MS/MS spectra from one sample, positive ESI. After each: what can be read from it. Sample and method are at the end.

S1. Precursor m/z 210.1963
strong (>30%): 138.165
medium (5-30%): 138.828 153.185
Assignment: The ion is C12H24N3+. A better scan would help confirm this. Much of the strong signal is not assigned to this ion. Retention 2946 s.

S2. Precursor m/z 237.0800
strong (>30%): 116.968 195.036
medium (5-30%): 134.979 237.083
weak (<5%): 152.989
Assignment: Probably not a sample metabolite as such: calcium adduct ion, CaC8H21O3S+. (p = 0.93). Retention 2951 s.

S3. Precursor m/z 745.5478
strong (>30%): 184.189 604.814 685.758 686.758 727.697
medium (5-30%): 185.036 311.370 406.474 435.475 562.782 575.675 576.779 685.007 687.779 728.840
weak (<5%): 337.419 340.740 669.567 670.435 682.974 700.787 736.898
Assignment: Ion formula probably C40H78N2O8P+. Much of the strong signal is not assigned to this ion. Retention 2977 s.

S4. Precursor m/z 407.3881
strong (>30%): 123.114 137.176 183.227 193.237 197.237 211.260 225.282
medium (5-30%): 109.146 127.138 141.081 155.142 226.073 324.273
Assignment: The ion is C27H51O2+. A better scan would help confirm this. Much of the strong signal is not assigned to this ion. Retention 2984 s.

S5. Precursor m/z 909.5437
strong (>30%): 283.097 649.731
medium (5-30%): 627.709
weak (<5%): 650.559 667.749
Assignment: Ion formula probably C47H83NaO13P+. Another ion of the same compound would help confirm this. Much of the strong signal is not assigned to this ion. Retention 2987 s.

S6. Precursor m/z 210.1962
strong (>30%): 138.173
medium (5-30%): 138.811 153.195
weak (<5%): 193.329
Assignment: The ion is C12H24N3+. A better scan would help confirm this. Much of the strong signal is not assigned to this ion. Retention 3008 s.

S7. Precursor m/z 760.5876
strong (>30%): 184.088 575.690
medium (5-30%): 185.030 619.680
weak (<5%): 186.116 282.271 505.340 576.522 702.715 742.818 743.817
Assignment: Tentatively the lipid PC 34:1 (C42H82NO8P, [M+H]+). (p = 0.70). Retention 3035 s.

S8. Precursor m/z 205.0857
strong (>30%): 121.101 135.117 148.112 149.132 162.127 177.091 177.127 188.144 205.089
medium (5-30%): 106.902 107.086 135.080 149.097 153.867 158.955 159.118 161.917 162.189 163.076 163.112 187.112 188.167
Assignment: Ion formula probably C12H13O3+. The call may need more than this one scan. Retention 3058 s.

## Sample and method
Organism or sample type: Homo sapiens
MS platform: LTQ Orbitrap Velos
Time: 0 h
Treatment: icMERS-CoV infection
Method: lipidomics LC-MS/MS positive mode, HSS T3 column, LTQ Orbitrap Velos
Material: primary human airway epithelial cells
Study: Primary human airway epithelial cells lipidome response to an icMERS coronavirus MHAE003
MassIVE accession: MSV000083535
